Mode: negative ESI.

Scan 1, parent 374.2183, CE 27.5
61.988=100; 59.014=95 C2H3O2-; 294.132=51; 124.924=51; 142.113=38; 152.070=37; 177.912=36
Which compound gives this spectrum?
Ion formula probably C18H32NO7-.

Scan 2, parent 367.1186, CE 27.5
367.118=100 C21H19O6- precursor; 309.040=94 C17H9O6- loss of C4H10; 352.095=55; 188.011=11; 297.041=9 C16H9O6- loss of C5H10; 310.044=9; 353.098=8; 201.019=5; 200.011=4; 253.050=4; 160.017=3; 281.046=3; 337.072=2; 175.003=2
Annotation?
[M-H]- of C21H20O6; a weak lead is Icaritin, COc1ccc(-c2oc3c(CC=C(C)C)c(O)cc(O)c3c(=O)c2O)cc1 or something close to it.

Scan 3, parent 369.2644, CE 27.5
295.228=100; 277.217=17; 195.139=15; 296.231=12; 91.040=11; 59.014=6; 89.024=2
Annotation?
The ion is C21H37O5-.

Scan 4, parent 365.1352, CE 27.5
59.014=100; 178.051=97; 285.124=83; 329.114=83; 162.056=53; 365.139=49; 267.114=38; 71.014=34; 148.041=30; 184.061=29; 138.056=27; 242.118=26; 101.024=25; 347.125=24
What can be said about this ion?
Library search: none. No confident formula. Precursor loses H2O to 347.125, 2 H2O to 329.114, C8H13NO5 to 162.056. Small ions: 148.041 C8H6NO2-, 138.056 C7H8NO2-, 101.024 C4H5O3-, 71.014 C3H3O2-, 59.014 C2H3O2-.

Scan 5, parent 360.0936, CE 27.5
138.020=100 C6H4NO3-; 59.014=9 C2H3O2-; 108.022=8; 132.030=4; 139.023=4; 71.014=3; 135.046=2
Annotation?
[M+CH3COO]- of C12H15NO8; a weak lead is p-Nitrophenyl-alpha-galactopyranoside, O=[N+]([O-])c1ccc(OC2OC(CO)C(O)C(O)C2O)cc1 or something close to it.
Possible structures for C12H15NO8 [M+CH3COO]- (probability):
  p-Nitrophenyl-alpha-galactopyranoside, O=[N+]([O-])c1ccc(OC2OC(CO)C(O)C(O)C2O)cc1, p=52%
  O=[N+]([O-])c1ccccc1OC1OC(CO)C(O)C(O)C1O, p=24%
  not listed, p=24%

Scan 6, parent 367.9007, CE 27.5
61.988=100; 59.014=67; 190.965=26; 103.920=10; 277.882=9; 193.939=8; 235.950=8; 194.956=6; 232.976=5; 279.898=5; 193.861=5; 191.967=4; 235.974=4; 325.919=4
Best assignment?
Likely inorganic or metal-containing ion.

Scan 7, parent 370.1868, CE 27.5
61.988=100; 121.029=62 C7H5O2-; 59.014=37 C2H3O2-; 88.123=34; 121.863=33; 75.009=33 C2H3O3-
What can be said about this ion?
Ion formula probably C18H28NO7-.

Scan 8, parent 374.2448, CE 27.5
374.245=100 C21H32N3O3- precursor; 232.109=9 C12H14N3O2-; 290.188=3 C16H24N3O2- loss of C5H8O; 316.166=2; 289.179=1; 101.061=1 C5H9O2-; 358.213=1; 233.113=1; 124.077=1 C7H10NO-; 318.181=1; 61.988=1
Annotation?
Tentatively CC(C)(C)C(=O)Nc1cc(NC(=O)C(C)(C)C)cc(NC(=O)C(C)(C)C)c1 (C21H33N3O3, [M-H]-).
Possible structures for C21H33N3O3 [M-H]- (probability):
  CC(C)(C)C(=O)Nc1cc(NC(=O)C(C)(C)C)cc(NC(=O)C(C)(C)C)c1, p=65%
  CC(C)(C)C(=O)Nc1ccc(NC(=O)C(C)(C)C)c(NC(=O)C(C)(C)C)c1, p=3%
  not listed, p=32%

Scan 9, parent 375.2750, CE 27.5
375.275=100 C20H39O6- precursor; 357.264=4; 373.260=3; 329.233=2; 185.118=2 C10H17O3-; 57.034=2 C3H5O-; 157.123=2 C9H17O2-; 123.082=1 C8H11O-; 215.129=1 C11H19O4-; 169.123=1 C10H17O2-; 59.014=1 C2H3O2-; 87.045=1 C4H7O2-; 139.113=1 C9H15O-; 109.066=1 C7H9O-
Best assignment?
The ion is C20H39O6-.

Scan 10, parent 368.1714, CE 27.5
61.988=100; 59.014=27 C2H3O2-; 366.033=13; 251.993=12; 187.143=12; 55.919=10
Which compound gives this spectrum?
Ion formula probably C18H26NO7-.

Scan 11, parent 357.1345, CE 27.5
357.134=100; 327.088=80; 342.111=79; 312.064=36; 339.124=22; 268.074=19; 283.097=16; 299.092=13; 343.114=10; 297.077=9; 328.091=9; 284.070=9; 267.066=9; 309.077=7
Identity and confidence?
The ion is C20H21O6-.

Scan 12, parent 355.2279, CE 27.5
355.228=100 C23H31O3- precursor; 340.204=80; 179.108=76 C11H15O2-; 177.092=69 C11H13O2-; 298.157=54 C19H22O3-•; 163.113=52 C11H15O-; 337.217=51 C23H29O2- loss of H2O; 135.045=28 C8H7O2-; 178.100=20 C11H14O2-•; 164.084=17 C10H12O2-•; 341.207=13; 193.087=13 C11H13O3-; 191.108=10 C12H15O2-; 165.092=9 C10H13O2-
Which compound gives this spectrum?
Likely formula C23H32O3 ([M-H]-, ion C23H31O3-).

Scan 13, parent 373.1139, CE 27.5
59.014=100 C2H3O2-; 241.108=88 C12H17O5-; 197.118=70 C11H17O3-; 87.009=33 C3H3O3-; 149.009=14 C4H5O6-; 103.004=12 C3H3O4-; 181.087=11 C10H13O3-; 135.045=8 C8H7O2-; 311.103=7; 373.115=7 C16H21O10- precursor; 153.019=6 C7H5O4-; 242.111=6; 130.999=6 C4H3O5-; 198.122=6
What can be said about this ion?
Ion formula probably C16H21O10-.

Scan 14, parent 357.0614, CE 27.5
121.030=100 C7H5O2-; 112.988=64 C4HO4-; 227.165=17; 163.040=16 C9H7O3-; 327.254=15; 135.045=7 C8H7O2-; 84.993=4 C3HO3-; 339.254=4; 59.014=3; 93.071=3; 122.033=3; 57.035=2; 113.992=2; 267.232=2
Annotation?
Tentatively Dibenzoyl-tartaric acid, O=C(OC(C(=O)O)C(OC(=O)c1ccccc1)C(=O)O)c1ccccc1 (C18H14O8, [M-H]-).
Possible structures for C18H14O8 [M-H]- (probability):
  Dibenzoyl-tartaric acid, O=C(OC(C(=O)O)C(OC(=O)c1ccccc1)C(=O)O)c1ccccc1, p=56%
  O=C(OC(C(=O)O)(C(=O)c1ccccc1)C(O)C(=O)O)c1ccccc1, p=4%
  not listed, p=40%

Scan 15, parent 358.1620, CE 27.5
74.025=100 C2H4NO2-; 98.025=81 C4H4NO2-; 269.114=71 C12H17N2O5- loss of C3H7NO2; 358.162=40 C15H24N3O7- precursor; 314.137=23 C13H20N3O6- loss of C2H4O; 313.141=23 C14H21N2O6- loss of CH3NO; 194.082=19 C10H12NO3-; 135.046=15 C8H7O2-; 207.114=15 C11H15N2O2-; 118.051=14 C4H8NO3-; 168.103=12 C9H14NO2-; 59.014=11 C2H3O2-; 225.125=10 C11H17N2O3-; 257.114=9 C11H17N2O5-
Annotation?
Likely formula C15H25N3O7 ([M-H]-, ion C15H24N3O7-).

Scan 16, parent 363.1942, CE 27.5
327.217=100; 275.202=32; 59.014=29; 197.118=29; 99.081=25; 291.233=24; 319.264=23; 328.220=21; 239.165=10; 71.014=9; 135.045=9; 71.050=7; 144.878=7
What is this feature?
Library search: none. No confident formula. Precursor loses HCl to 327.217. Small ions: 99.081 C6H11O-, 71.050 C4H7O-, 71.014 C3H3O2-, 59.014 C2H3O2-.

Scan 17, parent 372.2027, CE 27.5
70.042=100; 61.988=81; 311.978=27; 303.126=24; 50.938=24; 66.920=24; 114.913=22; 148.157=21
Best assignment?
Ion formula probably C18H30NO7-.

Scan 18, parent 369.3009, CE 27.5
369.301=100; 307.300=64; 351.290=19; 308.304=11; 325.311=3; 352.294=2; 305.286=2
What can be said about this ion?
The ion is C22H41O4-.

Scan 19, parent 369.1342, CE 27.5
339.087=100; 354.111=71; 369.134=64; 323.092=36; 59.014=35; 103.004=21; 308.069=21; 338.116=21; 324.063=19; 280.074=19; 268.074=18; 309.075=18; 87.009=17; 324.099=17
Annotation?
Likely formula C21H22O6 ([M-H]-, ion C21H21O6-).

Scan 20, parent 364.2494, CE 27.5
74.025=100 C2H4NO2-; 364.249=68 C21H34NO4- precursor; 334.239=49 C20H32NO3- loss of CH2O; 104.035=26 C3H6NO3-; 316.228=15 C20H30NO2- loss of CH4O2; 302.249=13 C20H32NO- loss of CH2O3; 335.242=6; 290.249=5; 72.045=5 C3H6NO-; 60.993=4; 70.067=3; 259.206=3; 72.009=3; 84.045=3
Annotation?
A weak lead: FA 18:3 amide of serine, C21H35NO4, [M-H]-.

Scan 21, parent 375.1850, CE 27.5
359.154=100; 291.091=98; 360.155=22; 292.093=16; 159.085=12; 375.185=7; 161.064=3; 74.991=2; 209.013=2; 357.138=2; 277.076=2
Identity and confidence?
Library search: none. Tentative formulas, best first: C21H28ClN2O2-, score 0.35; C20H28N2O3P-, score 0.10.

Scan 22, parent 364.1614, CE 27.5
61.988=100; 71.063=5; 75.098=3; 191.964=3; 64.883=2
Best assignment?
Ion formula probably C15H26NO9-.

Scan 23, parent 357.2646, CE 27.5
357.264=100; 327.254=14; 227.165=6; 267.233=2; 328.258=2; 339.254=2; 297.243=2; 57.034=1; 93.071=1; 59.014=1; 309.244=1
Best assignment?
The ion is C20H37O5-.

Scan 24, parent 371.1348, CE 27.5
59.014=100 C2H3O2-; 227.165=15; 113.025=9 C5H5O3-; 167.035=9 C8H7O4-; 71.014=9 C3H3O2-; 155.108=7 C9H15O2-; 85.029=6 C4H5O2-; 132.030=6; 135.045=4 C8H7O2-; 210.077=4; 101.024=3; 87.009=3; 179.035=3; 73.029=2
What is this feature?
Likely formula C17H24O9 ([M-H]-, ion C17H23O9-).

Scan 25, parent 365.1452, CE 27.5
160.040=100; 59.014=74 C2H3O2-; 89.024=16 C3H5O3-; 71.014=13 C3H3O2-; 119.035=6 C4H7O4-; 101.024=6 C4H5O3-; 204.030=5; 113.024=4 C5H5O3-; 179.057=4; 365.142=3 C15H25O10- precursor; 116.050=3; 161.046=2
Which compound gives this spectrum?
The ion is C15H25O10-.

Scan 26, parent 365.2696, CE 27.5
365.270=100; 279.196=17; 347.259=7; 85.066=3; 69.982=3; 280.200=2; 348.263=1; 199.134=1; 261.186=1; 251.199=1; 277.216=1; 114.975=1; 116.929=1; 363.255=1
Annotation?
The ion is C22H37O4-.

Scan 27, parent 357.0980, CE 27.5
357.098=100 C19H17O7- precursor; 251.071=19 C16H11O3-; 119.050=18 C8H7O-; 134.037=18 C8H6O2-•; 280.074=13; 143.050=11 C10H7O-; 295.098=11 C18H15O4- loss of CH2O3; 123.045=9 C7H7O2-; 159.045=9 C10H7O2-; 252.078=9; 253.086=8; 279.067=7 C17H11O4- loss of C2H6O3; 163.040=7 C9H7O3-; 339.088=6 C19H15O6- loss of H2O
Identity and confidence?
[M-H]- of C19H18O7; a weak lead is COc1cc(C2C(C(=O)O)C(c3ccc(O)cc3)C2C(=O)O)ccc1O or something close to it.
Possible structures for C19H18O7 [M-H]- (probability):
  COc1cc(C2C(C(=O)O)C(c3ccc(O)cc3)C2C(=O)O)ccc1O, p=28%
  COc1cc(C2C(C(=O)O)C(C(=O)O)C2c2ccc(O)cc2)ccc1O, p=19%
  not listed, p=53%

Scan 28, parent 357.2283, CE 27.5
239.165=100 C14H23O3-; 199.134=87 C11H19O3-; 125.097=84 C8H13O-; 241.145=81 C13H21O4-; 209.118=78 C12H17O3-; 121.030=61 C7H5O2-; 83.014=53 C4H3O2-; 191.108=52 C12H15O2-; 257.177=42 C14H25O4-; 226.121=39 C12H18O4-•; 59.014=31 C2H3O2-; 139.113=31 C9H15O-; 99.082=30 C6H11O-; 97.066=23 C6H9O-
What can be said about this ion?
Likely formula C19H34O6 ([M-H]-, ion C19H33O6-).

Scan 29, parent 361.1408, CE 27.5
343.130=100; 189.043=74 C10H7NO3-•; 160.040=60 C9H6NO2-; 311.104=50 C17H15N2O4- loss of CH6O2; 267.114=34 C16H15N2O2- loss of C2H6O4; 161.048=28 C9H7NO2-•; 361.141=26 C18H21N2O6- precursor; 221.069=23; 331.130=23 C17H19N2O5- loss of CH2O; 221.034=19 C10H7NO5-•; 122.061=18 C7H8NO-; 145.053=18 C9H7NO-•; 329.115=18 C17H17N2O5- loss of CH4O; 193.038=17 C9H7NO4-•
Best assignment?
The ion is C18H21N2O6-.

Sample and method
Source given for the study: Pterocarpus macrocarpus
Instrument: Q Exactive
Title: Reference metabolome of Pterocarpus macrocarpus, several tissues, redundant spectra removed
